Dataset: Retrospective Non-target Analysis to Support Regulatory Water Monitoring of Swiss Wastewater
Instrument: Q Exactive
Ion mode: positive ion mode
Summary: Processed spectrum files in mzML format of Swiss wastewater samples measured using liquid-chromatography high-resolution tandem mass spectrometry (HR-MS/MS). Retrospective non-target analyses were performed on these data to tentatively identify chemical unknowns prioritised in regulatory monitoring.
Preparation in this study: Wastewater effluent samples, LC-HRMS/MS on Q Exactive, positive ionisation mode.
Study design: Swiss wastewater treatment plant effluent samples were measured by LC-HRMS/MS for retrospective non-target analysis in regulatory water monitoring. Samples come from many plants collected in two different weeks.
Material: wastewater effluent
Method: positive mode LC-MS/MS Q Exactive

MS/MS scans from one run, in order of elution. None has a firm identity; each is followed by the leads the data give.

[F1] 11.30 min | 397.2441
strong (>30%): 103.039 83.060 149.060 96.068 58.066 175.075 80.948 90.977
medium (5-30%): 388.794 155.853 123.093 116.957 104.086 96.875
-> Low-mass fragments fit 103.039 C4H7O3+, 83.060 C4H7N2+, 58.066 C3H8N+.

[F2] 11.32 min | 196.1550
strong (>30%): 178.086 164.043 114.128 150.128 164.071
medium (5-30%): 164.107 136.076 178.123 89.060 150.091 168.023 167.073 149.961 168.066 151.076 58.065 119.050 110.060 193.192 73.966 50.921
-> Unknown.

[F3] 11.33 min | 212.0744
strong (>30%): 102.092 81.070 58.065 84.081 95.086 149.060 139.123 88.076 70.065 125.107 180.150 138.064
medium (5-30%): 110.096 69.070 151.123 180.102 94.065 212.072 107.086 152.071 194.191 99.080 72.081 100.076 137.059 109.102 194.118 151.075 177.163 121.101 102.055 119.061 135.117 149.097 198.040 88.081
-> Ranked ion formulas (unconfirmed): C10H14NO2S+ 0.60. If right, neutral C10H13NO2S, [M+H]+. Assuming C10H14NO2S+: main product ions: 180.102 C10H14NO2+, 152.071 C8H10NO2+, 151.075 C9H11O2+, 149.097 C10H13O+, 149.060 C9H9O2+, 137.059 C8H9O2+, 121.101 C9H13+, 110.096 C7H12N+, 109.102 C8H13+, 107.086 C8H11+, 102.055 C4H8NO2+, 100.076 C5H10NO+, 99.080 C6H11O+, 95.086 C7H11+, 94.065 C6H8N+, 88.076 C4H10NO+, 84.081 C5H10N+, 81.070 C6H9+, 72.081 C4H10N+, 70.065 C4H8N+, 69.070 C5H9+, 58.065 C3H8N+.

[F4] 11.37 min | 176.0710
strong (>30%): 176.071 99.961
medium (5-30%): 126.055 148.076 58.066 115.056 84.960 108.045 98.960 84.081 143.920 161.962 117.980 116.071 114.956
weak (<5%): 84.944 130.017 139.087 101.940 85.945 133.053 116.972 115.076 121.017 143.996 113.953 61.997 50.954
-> Tentative composition C10H10NO2+. This spectrum alone may not be enough to confirm it.

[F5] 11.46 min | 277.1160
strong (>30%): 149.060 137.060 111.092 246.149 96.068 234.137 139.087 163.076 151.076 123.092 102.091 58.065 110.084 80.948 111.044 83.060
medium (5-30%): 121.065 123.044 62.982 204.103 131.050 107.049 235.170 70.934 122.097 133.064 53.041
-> Low-mass fragments fit 151.076 C9H11O2+, 139.087 C7H11N2O+, 123.092 C7H11N2+, 123.044 C7H7O2+, 122.097 C8H12N+, 121.065 C8H9O+, 111.092 C6H11N2+, 111.044 C6H7O2+, 107.049 C7H7O+, 102.091 C5H12NO+, 83.060 C4H7N2+, 58.065 C3H8N+.

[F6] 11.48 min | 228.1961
strong (>30%): 58.065 [C3H8N+ (C10H18O2 lost)] 149.060 197.116 88.076 [C4H10NO+ (C9H16O lost)]
medium (5-30%): 112.051 118.087 [C5H12NO2+ (C8H14 lost)] 95.085 [C7H11+ (C6H15NO2 lost)] 102.092 [C5H12NO+ (C8H14O lost)] 228.198 [C13H26NO2+ precursor] 196.099 84.081 [C5H10N+ (C8H16O2 lost)] 109.101 [C8H13+ (C5H13NO2 lost)] 210.113 81.070 [C6H9+ (C7H17NO2 lost)] 95.015 109.954 82.898
-> Tentative composition C13H26NO2+. Estimated probability 0.81.

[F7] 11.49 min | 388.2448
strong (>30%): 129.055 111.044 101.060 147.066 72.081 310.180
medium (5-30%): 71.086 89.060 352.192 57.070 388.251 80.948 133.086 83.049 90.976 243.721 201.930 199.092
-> Ranked ion formulas (unconfirmed): C18H34N3O6+ 0.57. If right, neutral C18H33N3O6, [M+H]+. Assuming C18H34N3O6+: fragment formulas: 147.066 C6H11O4+, 133.086 C6H13O3+, 129.055 C6H9O3+, 111.044 C6H7O2+, 101.060 C5H9O2+, 89.060 C4H9O2+, 83.049 C5H7O+, 72.081 C4H10N+, 71.086 C5H11+, 57.070 C4H9+.

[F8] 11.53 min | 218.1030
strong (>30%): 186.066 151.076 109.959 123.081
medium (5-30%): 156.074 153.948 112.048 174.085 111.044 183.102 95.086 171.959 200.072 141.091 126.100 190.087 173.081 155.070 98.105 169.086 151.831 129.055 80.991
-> Low-mass fragments fit 151.076 C9H11O2+, 141.091 C8H13O2+, 129.055 C6H9O3+, 111.044 C6H7O2+.

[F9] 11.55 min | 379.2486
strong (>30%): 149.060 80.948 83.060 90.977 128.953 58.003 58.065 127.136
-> Tentative composition C22H35O5+. A better scan would help confirm this.

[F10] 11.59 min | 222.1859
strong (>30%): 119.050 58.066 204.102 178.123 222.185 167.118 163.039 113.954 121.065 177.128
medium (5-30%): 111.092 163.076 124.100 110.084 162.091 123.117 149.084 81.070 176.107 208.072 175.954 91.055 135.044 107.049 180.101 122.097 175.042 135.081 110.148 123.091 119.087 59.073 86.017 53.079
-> Ion formula C14H24NO+; adduct and structure open.

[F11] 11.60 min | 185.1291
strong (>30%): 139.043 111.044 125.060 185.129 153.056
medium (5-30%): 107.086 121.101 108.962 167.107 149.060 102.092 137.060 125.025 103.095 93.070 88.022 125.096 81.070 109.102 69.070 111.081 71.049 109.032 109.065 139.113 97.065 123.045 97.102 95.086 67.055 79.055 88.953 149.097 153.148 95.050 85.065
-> Tentative composition C9H17N2O2+.

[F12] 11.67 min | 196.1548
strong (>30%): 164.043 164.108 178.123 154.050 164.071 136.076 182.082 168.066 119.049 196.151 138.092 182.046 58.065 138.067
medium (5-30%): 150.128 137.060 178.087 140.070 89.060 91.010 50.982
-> Unassigned.

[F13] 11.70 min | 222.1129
strong (>30%): 222.113 [C12H16NO3+ precursor] 119.049 [C8H7O+ (C4H9NO2 lost)] 167.118 124.100 178.123 [C11H16NO+ (CO2 lost)] 58.065 [C3H8N+ (C9H8O3 lost)]
medium (5-30%): 111.092 204.103 [C12H14NO2+ (H2O lost)] 110.084 163.040 [C9H7O3+ (C3H9N lost)] 162.091 [C10H12NO+ (C2H4O2 lost)] 135.044 [C8H7O2+ (C4H9NO lost)] 177.128 113.954 139.087 180.103 [C10H14NO2+ (C2H2O lost)] 151.123 123.092 109.076 208.073 123.117 [C9H15+ (C3HNO3 lost)] 194.118 [C11H16NO2+ (CO lost)] 149.084 [C9H11NO+•] 84.081 [C5H10N+ (C7H6O3 lost)] 190.087 [C11H12NO2+ (CH4O lost)] 88.953 163.076 [C10H11O2+ (C2H5NO lost)] 181.075 [C9H11NO3+•] 121.066 110.884 60.081 [C3H10N+ (C9H6O3 lost)] 91.054 [C7H7+ (C5H9NO3 lost)] 111.038
-> C12H16NO3+; most likely C12H15NO3 as [M+H]+. No structure assigned. A better scan would help confirm this. Estimated probability 0.77.

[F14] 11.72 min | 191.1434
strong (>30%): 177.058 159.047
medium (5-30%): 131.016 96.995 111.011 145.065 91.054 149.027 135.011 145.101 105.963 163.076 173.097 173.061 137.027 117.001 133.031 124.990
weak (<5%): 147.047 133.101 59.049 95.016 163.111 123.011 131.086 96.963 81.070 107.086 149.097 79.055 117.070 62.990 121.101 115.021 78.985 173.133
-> Tentative composition C13H19O+. Much of the strong signal is not assigned to this ion.

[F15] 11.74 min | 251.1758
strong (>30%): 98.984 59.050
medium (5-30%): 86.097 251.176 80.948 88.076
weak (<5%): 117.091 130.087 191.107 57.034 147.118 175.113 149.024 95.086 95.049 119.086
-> Tentative composition C14H23N2O2+. Much of the strong signal is not assigned to this ion.

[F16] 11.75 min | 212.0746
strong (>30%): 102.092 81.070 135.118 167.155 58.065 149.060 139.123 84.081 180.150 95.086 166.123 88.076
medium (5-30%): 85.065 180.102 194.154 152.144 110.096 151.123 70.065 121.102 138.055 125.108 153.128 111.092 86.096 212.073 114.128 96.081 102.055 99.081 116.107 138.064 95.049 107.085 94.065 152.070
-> Ion formula C10H14NO2S+; adduct and structure open. A better scan would help confirm this.
